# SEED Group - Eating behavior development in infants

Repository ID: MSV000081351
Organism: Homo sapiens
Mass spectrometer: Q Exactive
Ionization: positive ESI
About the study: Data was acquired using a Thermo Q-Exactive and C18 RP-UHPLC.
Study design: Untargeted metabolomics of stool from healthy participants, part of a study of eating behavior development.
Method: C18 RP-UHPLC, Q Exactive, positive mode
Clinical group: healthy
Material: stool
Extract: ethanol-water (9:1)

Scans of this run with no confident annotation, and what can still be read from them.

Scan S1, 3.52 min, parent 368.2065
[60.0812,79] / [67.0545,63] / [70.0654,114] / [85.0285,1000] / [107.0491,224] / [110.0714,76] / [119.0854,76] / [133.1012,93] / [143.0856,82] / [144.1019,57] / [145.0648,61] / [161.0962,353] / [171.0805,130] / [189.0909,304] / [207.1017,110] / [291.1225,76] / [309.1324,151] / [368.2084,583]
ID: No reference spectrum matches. Candidate ion formulas, none certain: C19H30NO6+, score 0.86. Assuming C19H30NO6+: fragment formulas: 309.1324 C16H21O6+, 291.1225 C16H19O5+, 207.1017 C12H15O3+, 189.0909 C12H13O2+, 171.0805 C12H11O+, 161.0962 C11H13O+, 145.0648 C10H9O+, 143.0856 C11H11+, 119.0854 C9H11+, 107.0491 C7H7O+, 85.0285 C4H5O2+, 67.0545 C5H7+. Losses from the precursor: C3H9N to 309.1324.

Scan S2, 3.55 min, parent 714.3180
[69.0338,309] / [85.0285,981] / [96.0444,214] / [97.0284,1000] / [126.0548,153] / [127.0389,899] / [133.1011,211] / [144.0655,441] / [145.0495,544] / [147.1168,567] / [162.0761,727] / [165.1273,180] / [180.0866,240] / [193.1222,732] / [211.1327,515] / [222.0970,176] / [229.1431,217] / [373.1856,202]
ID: Ion formula probably C30H52NO18+.
Annotated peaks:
373.1856: C18H29O8+
229.1431: C12H21O4+
222.0970: C8H16NO6+
211.1327: C12H19O3+
193.1222: C12H17O2+
180.0866: C6H14NO5+
165.1273: C11H17O+
162.0761: C6H12NO4+
147.1168: C11H15+
145.0495: C6H9O4+
144.0655: C6H10NO3+
127.0389: C6H7O3+
126.0548: C6H8NO2+
97.0284: C5H5O2+
96.0444: C5H6NO+
85.0285: C4H5O2+
69.0338: C4H5O+

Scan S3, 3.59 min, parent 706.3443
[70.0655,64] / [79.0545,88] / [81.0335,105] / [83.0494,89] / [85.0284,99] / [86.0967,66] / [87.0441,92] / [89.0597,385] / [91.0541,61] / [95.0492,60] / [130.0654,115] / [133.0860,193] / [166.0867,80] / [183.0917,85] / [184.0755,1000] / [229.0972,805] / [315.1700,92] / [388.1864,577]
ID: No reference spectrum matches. No confident formula. Fragments with one fitting formula: 166.0867 C9H12NO2+, 130.0654 C9H8N+, 95.0492 C6H7O+, 91.0541 C7H7+, 89.0597 C4H9O2+, 87.0441 C4H7O2+, 86.0967 C5H12N+, 85.0284 C4H5O2+, 83.0494 C5H7O+, 81.0335 C5H5O+, 79.0545 C6H7+, 70.0655 C4H8N+.

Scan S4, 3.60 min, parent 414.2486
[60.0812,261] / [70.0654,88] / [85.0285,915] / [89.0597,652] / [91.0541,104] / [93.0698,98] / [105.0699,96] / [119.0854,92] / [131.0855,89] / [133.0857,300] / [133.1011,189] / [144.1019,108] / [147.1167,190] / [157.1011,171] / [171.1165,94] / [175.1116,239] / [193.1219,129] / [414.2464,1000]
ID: Tentatively the lipid CAR 14:3;O3 (C21H35NO7, [M+H]+).
Annotated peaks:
414.2464: C21H36NO7+ (precursor)
193.1219: C12H17O2+
175.1116: C12H15O+
171.1165: C13H15+
157.1011: C12H13+
147.1167: C11H15+
144.1019: C7H14NO2+
131.0855: C10H11+
119.0854: C9H11+
105.0699: C8H9+
93.0698: C7H9+
91.0541: C7H7+
89.0597: C4H9O2+
85.0285: C4H5O2+
70.0654: C4H8N+
60.0812: C3H10N+

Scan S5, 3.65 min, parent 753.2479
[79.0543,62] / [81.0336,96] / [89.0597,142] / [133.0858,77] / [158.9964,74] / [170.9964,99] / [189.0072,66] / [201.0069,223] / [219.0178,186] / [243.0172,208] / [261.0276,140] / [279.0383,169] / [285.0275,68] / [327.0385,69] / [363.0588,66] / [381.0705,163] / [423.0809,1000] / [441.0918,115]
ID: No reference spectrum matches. No confident formula. Fragments with one fitting formula: 89.0597 C4H9O2+, 81.0336 C5H5O+, 79.0543 C6H7+.

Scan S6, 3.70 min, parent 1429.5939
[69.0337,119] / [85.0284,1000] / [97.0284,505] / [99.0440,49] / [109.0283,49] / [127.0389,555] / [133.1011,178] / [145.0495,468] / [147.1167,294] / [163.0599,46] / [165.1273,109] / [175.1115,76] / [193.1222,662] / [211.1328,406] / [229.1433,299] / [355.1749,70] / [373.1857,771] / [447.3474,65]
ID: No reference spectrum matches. No confident formula. Fragments with one fitting formula: 165.1273 C11H17O+, 147.1167 C11H15+, 145.0495 C6H9O4+, 127.0389 C6H7O3+, 97.0284 C5H5O2+, 85.0284 C4H5O2+, 69.0337 C4H5O+.

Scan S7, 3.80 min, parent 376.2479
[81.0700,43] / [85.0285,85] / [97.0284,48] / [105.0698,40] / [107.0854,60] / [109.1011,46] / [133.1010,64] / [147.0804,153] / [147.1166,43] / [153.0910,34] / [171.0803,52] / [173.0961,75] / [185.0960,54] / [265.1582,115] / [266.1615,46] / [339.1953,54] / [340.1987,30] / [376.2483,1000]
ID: Ion formula probably C22H34NO4+. Likely class: Steroids and steroid derivatives.
Ranked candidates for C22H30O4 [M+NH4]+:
Canrenoic acid, CC12CCC(=O)C=C1C=CC1C2CCC2(C)C1CCC2(O)CCC(=O)O: 0.10
CC1CC2C3CCC4=CC(=O)C=CC4(C)C3CCC2(C)C1(O)C(=O)CO: 0.07
none of these: 0.83
Annotated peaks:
376.2483: C22H34NO4+ (precursor)
265.1582: C19H21O+
185.0960: C13H13O+
173.0961: C12H13O+
171.0803: C12H11O+
153.0910: C9H13O2+
147.1166: C11H15+
147.0804: C10H11O+
109.1011: C8H13+
107.0854: C8H11+
105.0698: C8H9+
97.0284: C5H5O2+
85.0285: C4H5O2+
81.0700: C6H9+

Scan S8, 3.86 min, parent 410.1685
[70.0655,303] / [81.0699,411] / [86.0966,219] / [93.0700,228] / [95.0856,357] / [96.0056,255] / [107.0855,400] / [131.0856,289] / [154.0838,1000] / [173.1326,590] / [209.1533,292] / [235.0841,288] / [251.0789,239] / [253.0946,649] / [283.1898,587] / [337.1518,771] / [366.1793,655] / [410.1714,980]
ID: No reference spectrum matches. Candidate ion formulas, none certain: C20H25N3NaO5+, score 0.14. Losses from the precursor: CO2 to 366.1793. Fragments with one fitting formula: 173.1326 C13H17+, 131.0856 C10H11+, 107.0855 C8H11+, 95.0856 C7H11+, 93.0700 C7H9+, 86.0966 C5H12N+, 81.0699 C6H9+, 70.0655 C4H8N+.

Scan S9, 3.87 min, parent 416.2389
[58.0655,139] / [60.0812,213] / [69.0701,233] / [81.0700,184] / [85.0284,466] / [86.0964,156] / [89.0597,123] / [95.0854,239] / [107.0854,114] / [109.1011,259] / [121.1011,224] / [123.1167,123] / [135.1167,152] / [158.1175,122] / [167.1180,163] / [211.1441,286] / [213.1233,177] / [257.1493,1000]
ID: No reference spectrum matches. Candidate ion formulas, none certain: C19H34N3O7+, score 0.66. Top candidate: [M+H]+ of C19H33N3O7. Assuming C19H34N3O7+: assigned ions: 257.1493 C12H21N2O4+, 213.1233 C10H17N2O3+, 211.1441 C11H19N2O2+, 167.1180 C9H15N2O+, 158.1175 C8H16NO2+, 135.1167 C10H15+, 123.1167 C9H15+, 121.1011 C9H13+, 109.1011 C8H13+, 107.0854 C8H11+, 95.0854 C7H11+, 89.0597 C4H9O2+, 86.0964 C5H12N+, 85.0284 C4H5O2+, 81.0700 C6H9+, 69.0701 C5H9+, 60.0812 C3H10N+, 58.0655 C3H8N+.

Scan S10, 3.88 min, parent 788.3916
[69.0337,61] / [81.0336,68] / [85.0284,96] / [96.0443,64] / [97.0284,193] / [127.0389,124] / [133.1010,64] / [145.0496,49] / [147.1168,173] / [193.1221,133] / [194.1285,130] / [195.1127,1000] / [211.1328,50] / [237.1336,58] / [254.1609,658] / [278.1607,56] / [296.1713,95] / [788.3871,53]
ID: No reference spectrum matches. No confident formula. Fragments with one fitting formula: 147.1168 C11H15+, 127.0389 C6H7O3+, 97.0284 C5H5O2+, 96.0443 C5H6NO+, 85.0284 C4H5O2+, 81.0336 C5H5O+, 69.0337 C4H5O+.

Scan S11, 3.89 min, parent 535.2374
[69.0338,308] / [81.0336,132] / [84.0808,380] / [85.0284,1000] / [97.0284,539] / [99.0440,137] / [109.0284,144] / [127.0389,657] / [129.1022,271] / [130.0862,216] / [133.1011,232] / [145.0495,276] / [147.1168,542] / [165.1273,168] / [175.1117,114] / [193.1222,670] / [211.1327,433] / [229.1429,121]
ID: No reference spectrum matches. No confident formula. Losses from the precursor: C12H20O10 to 211.1327. Fragments with one fitting formula: 165.1273 C11H17O+, 147.1168 C11H15+, 145.0495 C6H9O4+, 130.0862 C6H12NO2+, 129.1022 C6H13N2O+, 127.0389 C6H7O3+, 109.0284 C6H5O2+, 99.0440 C5H7O2+, 97.0284 C5H5O2+, 85.0284 C4H5O2+, 84.0808 C5H10N+, 81.0336 C5H5O+, 69.0338 C4H5O+.

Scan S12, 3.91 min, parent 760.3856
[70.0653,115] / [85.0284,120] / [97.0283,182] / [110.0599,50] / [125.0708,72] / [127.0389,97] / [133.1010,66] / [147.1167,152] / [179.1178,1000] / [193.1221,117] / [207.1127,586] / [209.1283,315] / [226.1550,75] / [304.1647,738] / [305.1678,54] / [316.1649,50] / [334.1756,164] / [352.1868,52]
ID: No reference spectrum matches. No confident formula. Fragments with one fitting formula: 147.1167 C11H15+, 127.0389 C6H7O3+, 125.0708 C6H9N2O+, 110.0599 C6H8NO+, 97.0283 C5H5O2+, 85.0284 C4H5O2+, 70.0653 C4H8N+.

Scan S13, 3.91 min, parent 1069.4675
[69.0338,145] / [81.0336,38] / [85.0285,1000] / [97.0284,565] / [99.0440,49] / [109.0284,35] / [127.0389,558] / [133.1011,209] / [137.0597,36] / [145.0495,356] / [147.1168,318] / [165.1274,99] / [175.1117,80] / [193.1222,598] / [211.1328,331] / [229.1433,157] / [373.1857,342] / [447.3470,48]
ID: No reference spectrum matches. No confident formula. Fragments with one fitting formula: 165.1274 C11H17O+, 147.1168 C11H15+, 145.0495 C6H9O4+, 127.0389 C6H7O3+, 97.0284 C5H5O2+, 85.0285 C4H5O2+, 69.0338 C4H5O+.

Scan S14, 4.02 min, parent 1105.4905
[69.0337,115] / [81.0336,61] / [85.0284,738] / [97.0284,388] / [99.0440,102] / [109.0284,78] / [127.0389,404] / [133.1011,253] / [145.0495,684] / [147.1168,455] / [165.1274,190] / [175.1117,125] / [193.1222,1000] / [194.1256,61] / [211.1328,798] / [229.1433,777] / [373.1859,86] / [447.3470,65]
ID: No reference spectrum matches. No confident formula. Fragments with one fitting formula: 165.1274 C11H17O+, 147.1168 C11H15+, 145.0495 C6H9O4+, 127.0389 C6H7O3+, 109.0284 C6H5O2+, 99.0440 C5H7O2+, 97.0284 C5H5O2+, 85.0284 C4H5O2+, 81.0336 C5H5O+, 69.0337 C4H5O+.

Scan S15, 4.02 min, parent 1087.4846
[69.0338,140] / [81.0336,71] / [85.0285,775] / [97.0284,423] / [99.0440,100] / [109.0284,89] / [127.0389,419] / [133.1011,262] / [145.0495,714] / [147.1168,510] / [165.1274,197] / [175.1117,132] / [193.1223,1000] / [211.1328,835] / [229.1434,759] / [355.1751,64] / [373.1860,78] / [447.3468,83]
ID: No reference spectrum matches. No confident formula. Fragments with one fitting formula: 165.1274 C11H17O+, 147.1168 C11H15+, 145.0495 C6H9O4+, 127.0389 C6H7O3+, 109.0284 C6H5O2+, 99.0440 C5H7O2+, 97.0284 C5H5O2+, 85.0285 C4H5O2+, 81.0336 C5H5O+, 69.0338 C4H5O+.

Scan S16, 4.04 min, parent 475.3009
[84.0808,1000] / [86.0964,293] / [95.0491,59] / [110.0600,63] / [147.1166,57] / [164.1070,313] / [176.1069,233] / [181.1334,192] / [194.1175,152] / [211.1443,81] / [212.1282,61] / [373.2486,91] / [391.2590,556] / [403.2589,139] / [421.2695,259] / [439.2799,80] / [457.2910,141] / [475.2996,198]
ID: Ion C23H43N2O8+, likely [M+H]+ of C23H42N2O8; structure open.
Annotated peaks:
475.2996: C23H43N2O8+ (precursor)
457.2910: C23H41N2O7+ (H2O lost)
439.2799: C23H39N2O6+ (2 H2O lost)
421.2695: C23H37N2O5+ (3 H2O lost)
403.2589: C23H35N2O4+ (H8O4 lost)
391.2590: C22H35N2O4+ (CH8O4 lost)
373.2486: C22H33N2O3+
212.1282: C11H18NO3+
211.1443: C11H19N2O2+
194.1175: C11H16NO2+
181.1334: C10H17N2O+
176.1069: C11H14NO+
164.1070: C10H14NO+
147.1166: C11H15+
110.0600: C6H8NO+
95.0491: C6H7O+
86.0964: C5H12N+
84.0808: C5H10N+

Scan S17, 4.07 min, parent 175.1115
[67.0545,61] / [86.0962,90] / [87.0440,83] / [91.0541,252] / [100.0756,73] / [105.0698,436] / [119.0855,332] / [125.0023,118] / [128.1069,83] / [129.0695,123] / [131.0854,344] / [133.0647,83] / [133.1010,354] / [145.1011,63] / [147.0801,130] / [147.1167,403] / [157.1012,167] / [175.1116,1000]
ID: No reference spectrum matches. No confident formula. Losses from the precursor: H2O to 157.1012, CO to 147.1167, C2H4 to 147.0801, C2H6O to 129.0695. Fragments with one fitting formula: 157.1012 C12H13+, 147.1167 C11H15+, 145.1011 C11H13+, 131.0854 C10H11+, 129.0695 C10H9+, 119.0855 C9H11+, 105.0698 C8H9+, 91.0541 C7H7+, 67.0545 C5H7+.

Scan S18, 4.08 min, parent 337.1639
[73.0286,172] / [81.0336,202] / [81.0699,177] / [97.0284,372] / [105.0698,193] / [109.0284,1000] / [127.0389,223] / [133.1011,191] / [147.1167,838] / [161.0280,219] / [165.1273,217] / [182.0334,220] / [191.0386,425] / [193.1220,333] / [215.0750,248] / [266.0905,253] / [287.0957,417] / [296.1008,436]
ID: Ion formula probably C18H25O6+. Another ion of the same compound would help confirm this.
Annotated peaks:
193.1220: C12H17O2+
165.1273: C11H17O+
147.1167: C11H15+
127.0389: C6H7O3+
109.0284: C6H5O2+
105.0698: C8H9+
97.0284: C5H5O2+
81.0699: C6H9+
81.0336: C5H5O+
73.0286: C3H5O2+

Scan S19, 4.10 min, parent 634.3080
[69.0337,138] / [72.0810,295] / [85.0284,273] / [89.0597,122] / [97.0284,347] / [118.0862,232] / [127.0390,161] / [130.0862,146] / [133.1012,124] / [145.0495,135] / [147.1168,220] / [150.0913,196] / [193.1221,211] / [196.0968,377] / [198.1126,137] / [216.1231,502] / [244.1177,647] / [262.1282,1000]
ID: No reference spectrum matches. Candidate ion formulas, none certain: C29H48NO14+, score 0.18. Fragments with one fitting formula: 150.0913 C9H12NO+, 147.1168 C11H15+, 145.0495 C6H9O4+, 130.0862 C6H12NO2+, 127.0390 C6H7O3+, 118.0862 C5H12NO2+, 97.0284 C5H5O2+, 89.0597 C4H9O2+, 85.0284 C4H5O2+, 72.0810 C4H10N+, 69.0337 C4H5O+.

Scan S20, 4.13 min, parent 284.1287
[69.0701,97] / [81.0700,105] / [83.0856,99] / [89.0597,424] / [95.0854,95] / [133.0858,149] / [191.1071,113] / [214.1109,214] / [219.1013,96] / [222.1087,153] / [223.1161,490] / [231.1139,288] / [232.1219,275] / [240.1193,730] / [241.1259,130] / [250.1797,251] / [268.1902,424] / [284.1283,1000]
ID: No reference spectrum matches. No confident formula. Fragments with one fitting formula: 95.0854 C7H11+, 89.0597 C4H9O2+, 83.0856 C6H11+, 81.0700 C6H9+, 69.0701 C5H9+.

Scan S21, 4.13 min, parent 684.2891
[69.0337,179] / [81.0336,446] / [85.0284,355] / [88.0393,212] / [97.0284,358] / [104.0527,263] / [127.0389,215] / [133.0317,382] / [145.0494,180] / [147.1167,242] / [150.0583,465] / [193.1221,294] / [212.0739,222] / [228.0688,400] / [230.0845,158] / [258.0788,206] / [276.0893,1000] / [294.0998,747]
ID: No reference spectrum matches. Candidate ion formulas, none certain: C29H50NO15S+, score 0.08. Fragments with one fitting formula: 147.1167 C11H15+, 127.0389 C6H7O3+, 97.0284 C5H5O2+, 88.0393 C3H6NO2+, 85.0284 C4H5O2+, 81.0336 C5H5O+, 69.0337 C4H5O+.

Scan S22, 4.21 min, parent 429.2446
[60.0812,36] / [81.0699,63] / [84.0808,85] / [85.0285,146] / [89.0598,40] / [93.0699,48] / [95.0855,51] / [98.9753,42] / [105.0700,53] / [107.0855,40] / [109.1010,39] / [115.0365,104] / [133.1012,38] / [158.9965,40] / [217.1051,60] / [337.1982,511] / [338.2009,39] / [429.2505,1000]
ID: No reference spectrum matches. No confident formula. Fragments with one fitting formula: 109.1010 C8H13+, 107.0855 C8H11+, 105.0700 C8H9+, 95.0855 C7H11+, 93.0699 C7H9+, 89.0598 C4H9O2+, 85.0285 C4H5O2+, 84.0808 C5H10N+, 81.0699 C6H9+, 60.0812 C3H10N+.

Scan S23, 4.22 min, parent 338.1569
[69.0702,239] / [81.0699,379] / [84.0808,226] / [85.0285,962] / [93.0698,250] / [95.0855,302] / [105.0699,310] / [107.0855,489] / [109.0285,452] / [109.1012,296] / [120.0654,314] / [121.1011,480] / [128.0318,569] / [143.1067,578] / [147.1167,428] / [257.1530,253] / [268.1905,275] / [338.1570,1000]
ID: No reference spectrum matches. No confident formula. Fragments with one fitting formula: 147.1167 C11H15+, 143.1067 C8H15O2+, 121.1011 C9H13+, 120.0654 C4H10NO3+, 109.1012 C8H13+, 109.0285 C6H5O2+, 107.0855 C8H11+, 105.0699 C8H9+, 95.0855 C7H11+, 93.0698 C7H9+, 85.0285 C4H5O2+, 84.0808 C5H10N+, 81.0699 C6H9+, 69.0702 C5H9+.

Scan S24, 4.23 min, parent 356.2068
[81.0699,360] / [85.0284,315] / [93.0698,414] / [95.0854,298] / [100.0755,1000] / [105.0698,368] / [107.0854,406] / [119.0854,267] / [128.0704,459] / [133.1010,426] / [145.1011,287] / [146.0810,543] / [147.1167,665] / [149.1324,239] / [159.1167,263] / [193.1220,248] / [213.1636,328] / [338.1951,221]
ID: Ion formula probably C18H30NO6+. This spectrum alone may not be enough to confirm it.
Annotated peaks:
338.1951: C18H28NO5+ (H2O lost)
213.1636: C16H21+
193.1220: C12H17O2+
159.1167: C12H15+
149.1324: C11H17+
147.1167: C11H15+
146.0810: C6H12NO3+
145.1011: C11H13+
128.0704: C6H10NO2+
119.0854: C9H11+
107.0854: C8H11+
105.0698: C8H9+
100.0755: C5H10NO+
95.0854: C7H11+
93.0698: C7H9+
85.0284: C4H5O2+
81.0699: C6H9+

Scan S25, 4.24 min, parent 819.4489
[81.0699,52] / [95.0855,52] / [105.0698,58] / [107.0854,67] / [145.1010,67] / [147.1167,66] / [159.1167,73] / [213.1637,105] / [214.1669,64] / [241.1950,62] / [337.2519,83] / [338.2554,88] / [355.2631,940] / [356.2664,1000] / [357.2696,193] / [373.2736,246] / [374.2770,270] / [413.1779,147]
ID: Ion formula probably C42H68NaO14+.
